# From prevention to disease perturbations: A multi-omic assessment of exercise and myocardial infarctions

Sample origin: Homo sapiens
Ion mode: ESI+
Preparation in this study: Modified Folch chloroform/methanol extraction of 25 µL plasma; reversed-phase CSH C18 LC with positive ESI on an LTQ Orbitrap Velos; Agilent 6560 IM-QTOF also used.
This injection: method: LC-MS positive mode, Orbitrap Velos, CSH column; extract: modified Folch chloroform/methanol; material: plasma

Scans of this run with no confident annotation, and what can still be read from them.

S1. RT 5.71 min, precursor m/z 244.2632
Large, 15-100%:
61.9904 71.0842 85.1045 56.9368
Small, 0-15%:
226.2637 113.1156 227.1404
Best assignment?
Ion formula probably C15H34NO+. This scan alone may not settle the call. Much of the strong signal is not assigned to this ion.

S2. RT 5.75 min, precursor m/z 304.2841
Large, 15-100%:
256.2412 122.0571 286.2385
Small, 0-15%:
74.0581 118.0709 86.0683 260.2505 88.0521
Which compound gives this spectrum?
Ion formula probably C17H38NO3+. This scan alone may not settle the call.

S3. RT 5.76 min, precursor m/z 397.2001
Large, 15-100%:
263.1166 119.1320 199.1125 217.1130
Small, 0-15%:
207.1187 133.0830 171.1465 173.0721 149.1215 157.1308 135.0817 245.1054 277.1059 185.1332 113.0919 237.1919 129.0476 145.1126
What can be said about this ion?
Ion formula C24H29O5+; adduct and structure open. This scan alone may not settle the call. Much of the strong signal is not assigned to this ion.
